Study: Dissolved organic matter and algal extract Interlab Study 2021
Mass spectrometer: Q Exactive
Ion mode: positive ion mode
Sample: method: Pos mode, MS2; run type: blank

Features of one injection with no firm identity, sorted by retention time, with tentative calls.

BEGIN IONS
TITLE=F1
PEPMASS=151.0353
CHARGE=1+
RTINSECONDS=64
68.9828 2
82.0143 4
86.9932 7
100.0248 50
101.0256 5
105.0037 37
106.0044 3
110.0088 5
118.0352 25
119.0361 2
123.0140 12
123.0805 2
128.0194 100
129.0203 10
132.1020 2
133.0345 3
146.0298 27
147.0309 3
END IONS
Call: Probably not a sample metabolite as such: magnesium adduct ion, MgC5H7N2O2+.

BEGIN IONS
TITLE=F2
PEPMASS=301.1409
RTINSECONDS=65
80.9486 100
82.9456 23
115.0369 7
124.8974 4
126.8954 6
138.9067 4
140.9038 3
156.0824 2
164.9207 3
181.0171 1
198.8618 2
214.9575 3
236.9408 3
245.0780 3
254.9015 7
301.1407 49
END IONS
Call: Best ion formula, uncertain: C13H21N2O6+. A better scan would help confirm this. Some main peaks are unassigned, so the spectrum may be mixed.

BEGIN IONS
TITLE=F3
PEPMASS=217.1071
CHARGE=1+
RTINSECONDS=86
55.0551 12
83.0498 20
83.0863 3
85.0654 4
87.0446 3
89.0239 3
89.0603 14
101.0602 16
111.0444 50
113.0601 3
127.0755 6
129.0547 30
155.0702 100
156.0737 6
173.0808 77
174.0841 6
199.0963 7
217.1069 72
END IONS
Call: [M+H]+ of C10H16O5; a weak lead is Lactone G (AA-DEG), O=C1CCCCC(=O)OCCOCCO1 or something close to it.
Peak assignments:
  217.1069 = precursor
  199.0963 = C10H15O4+ (loss of H2O)
  173.0808 = C8H13O4+ (loss of C2H4O)
  155.0702 = C8H11O3+ (loss of C2H6O2)
  129.0547 = C6H9O3+ (loss of C4H8O2)
  127.0755 = C7H11O2+ (loss of C3H6O3)
  111.0444 = C6H7O2+ (loss of C4H10O3)
  101.0602 = C5H9O2+ (loss of C5H8O3)
  89.0603 = C4H9O2+ (loss of C6H8O3)
  83.0498 = C5H7O+ (loss of C5H10O4)
  55.0551 = C4H7+ (loss of C6H10O5)
Possible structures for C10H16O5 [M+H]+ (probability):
  Lactone G (AA-DEG), O=C1CCCCC(=O)OCCOCCO1 0.36
  none of these 0.64
